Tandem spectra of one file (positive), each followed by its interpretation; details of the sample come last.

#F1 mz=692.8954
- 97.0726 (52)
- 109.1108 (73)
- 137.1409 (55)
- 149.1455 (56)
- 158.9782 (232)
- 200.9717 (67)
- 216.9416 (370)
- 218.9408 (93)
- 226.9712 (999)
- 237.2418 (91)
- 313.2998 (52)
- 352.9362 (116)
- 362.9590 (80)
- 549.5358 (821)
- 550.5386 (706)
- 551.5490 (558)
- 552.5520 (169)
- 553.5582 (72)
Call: Reads as inorganic or metal-containing ion. Confidence 0.80. Observed at 20.4 min.

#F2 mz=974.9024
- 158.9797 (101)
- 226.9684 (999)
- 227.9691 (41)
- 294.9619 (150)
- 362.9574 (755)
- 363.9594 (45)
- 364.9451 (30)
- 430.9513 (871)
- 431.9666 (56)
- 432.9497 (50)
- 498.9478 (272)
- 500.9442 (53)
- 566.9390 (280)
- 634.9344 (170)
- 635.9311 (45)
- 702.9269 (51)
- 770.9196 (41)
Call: Best ion formula, uncertain: C62H120NO6+. A better scan would help confirm this. Some main peaks are unassigned, so the spectrum may be mixed. Observed at 20.3 min.

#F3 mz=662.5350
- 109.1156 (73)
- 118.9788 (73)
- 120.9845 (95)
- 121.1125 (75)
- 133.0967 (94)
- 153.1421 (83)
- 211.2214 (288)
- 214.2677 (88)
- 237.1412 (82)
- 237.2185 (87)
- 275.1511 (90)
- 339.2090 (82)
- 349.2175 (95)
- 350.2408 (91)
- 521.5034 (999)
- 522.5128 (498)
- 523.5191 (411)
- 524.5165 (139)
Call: Reads as inorganic or metal-containing ion. A better scan would help confirm this. Confidence 0.63. Observed at 19.4 min.

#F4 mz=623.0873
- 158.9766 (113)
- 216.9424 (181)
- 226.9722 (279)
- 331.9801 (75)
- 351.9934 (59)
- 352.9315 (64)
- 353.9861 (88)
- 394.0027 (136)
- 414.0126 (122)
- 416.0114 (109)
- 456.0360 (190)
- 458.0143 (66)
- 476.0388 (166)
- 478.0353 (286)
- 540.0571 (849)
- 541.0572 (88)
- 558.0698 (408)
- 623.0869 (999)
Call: Formula candidates: C18H29N2O18P2+ 0.16. Observed at 20.4 min.

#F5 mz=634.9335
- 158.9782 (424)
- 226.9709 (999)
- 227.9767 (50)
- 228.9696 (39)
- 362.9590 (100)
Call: Reads as inorganic or metal-containing ion. Confidence 0.80. Observed at 20.2 min.

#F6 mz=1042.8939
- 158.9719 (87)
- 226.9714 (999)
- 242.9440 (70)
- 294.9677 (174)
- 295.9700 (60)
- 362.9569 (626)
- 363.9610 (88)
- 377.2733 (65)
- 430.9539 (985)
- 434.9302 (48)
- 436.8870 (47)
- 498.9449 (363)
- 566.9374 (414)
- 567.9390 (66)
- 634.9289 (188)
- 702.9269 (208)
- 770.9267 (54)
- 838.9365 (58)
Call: Best ion formula, uncertain: C63H121NNaO8+. Another ion of the same compound would help confirm this. Some main peaks are unassigned, so the spectrum may be mixed. Observed at 20.3 min.

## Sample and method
Source given for the study: Colostethus panamansis
MS platform: maXis
Medium: R2A broth
Extract: ethyl acetate
Setting: dorsal skin
Study: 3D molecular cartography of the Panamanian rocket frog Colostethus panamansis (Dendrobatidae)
